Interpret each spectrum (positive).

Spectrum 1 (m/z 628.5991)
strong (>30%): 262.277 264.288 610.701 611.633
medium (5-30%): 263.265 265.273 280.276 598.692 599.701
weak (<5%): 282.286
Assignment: Ion formula C42H78NO2+; adduct and structure open. This scan alone may not settle the call. Some main peaks are unassigned, so the spectrum may be mixed. RT = 3585 s

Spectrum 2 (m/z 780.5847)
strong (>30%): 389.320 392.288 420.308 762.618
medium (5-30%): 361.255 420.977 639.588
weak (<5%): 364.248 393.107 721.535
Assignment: Tentative composition C45H83NO7P+. RT = 3590 s

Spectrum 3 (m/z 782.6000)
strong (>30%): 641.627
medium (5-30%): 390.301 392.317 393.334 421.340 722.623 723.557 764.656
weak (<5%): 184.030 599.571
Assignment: Tentative composition C45H85NO7P+. This scan alone may not settle the call. RT = 3593 s

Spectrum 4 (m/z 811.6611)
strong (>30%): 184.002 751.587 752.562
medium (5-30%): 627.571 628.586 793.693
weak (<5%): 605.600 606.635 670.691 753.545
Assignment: Tentative composition C47H92N2O6P+. This scan alone may not settle the call. RT = 3595 s

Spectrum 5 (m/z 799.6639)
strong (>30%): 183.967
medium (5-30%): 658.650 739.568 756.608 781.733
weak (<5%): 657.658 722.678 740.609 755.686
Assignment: Ion formula C46H92N2O6P+; adduct and structure open. This scan alone may not settle the call. RT = 3607 s

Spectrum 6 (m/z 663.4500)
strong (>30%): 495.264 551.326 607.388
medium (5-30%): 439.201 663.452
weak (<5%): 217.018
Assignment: [M+H]+ of C42H63O4P, probably Tris(2,4-di-tert-butylphenyl)phosphate, CC(C)(C)c1ccc(OP(=O)(Oc2ccc(C(C)(C)C)cc2C(C)(C)C)Oc2ccc(C(C)(C)C)cc2C(C)(C)C)c(C(C)(C)C)c1. (p = 0.80). RT = 3618 s.
Chance of each structure for C42H63O4P [M+H]+: Tris(2,4-di-tert-butylphenyl)phosphate, CC(C)(C)c1ccc(OP(=O)(Oc2ccc(C(C)(C)C)cc2C(C)(C)C)Oc2ccc(C(C)(C)C)cc2C(C)(C)C)c(C(C)(C)C)c1: 0.80; tris(3,5-ditert-butylphenyl) phosphate, CC(C)(C)c1cc(OP(=O)(Oc2cc(C(C)(C)C)cc(C(C)(C)C)c2)Oc2cc(C(C)(C)C)cc(C(C)(C)C)c2)cc(C(C)(C)C)c1: 0.04; other: 0.16
Peak assignments: 439.201: C26H32O4P+; 495.264: C30H40O4P+; 551.326: C34H48O4P+; 607.388: C38H56O4P+; 663.452: precursor

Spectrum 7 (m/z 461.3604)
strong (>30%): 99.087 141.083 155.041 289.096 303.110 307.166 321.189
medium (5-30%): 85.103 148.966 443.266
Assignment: Ion formula C29H49O4+; adduct and structure open. This scan alone may not settle the call. Some main peaks are unassigned, so the spectrum may be mixed. RT = 3620 s

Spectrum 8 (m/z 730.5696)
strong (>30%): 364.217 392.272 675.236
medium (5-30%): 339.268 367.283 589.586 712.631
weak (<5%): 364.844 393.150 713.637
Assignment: Tentative composition C41H81NO7P+. (p = 0.66). RT = 3638 s.
Peak assignments: 339.268: C24H35O+; 367.283: C22H39O4+

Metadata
Organism or sample type: Mus musculus
Acquired on: LTQ Orbitrap Velos
Preparation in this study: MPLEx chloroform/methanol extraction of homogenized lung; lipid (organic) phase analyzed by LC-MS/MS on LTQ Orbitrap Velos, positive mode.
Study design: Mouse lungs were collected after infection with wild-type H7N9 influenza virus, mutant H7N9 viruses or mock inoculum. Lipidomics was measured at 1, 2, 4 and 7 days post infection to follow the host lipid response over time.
Material: lung
Time: 1 days
Method: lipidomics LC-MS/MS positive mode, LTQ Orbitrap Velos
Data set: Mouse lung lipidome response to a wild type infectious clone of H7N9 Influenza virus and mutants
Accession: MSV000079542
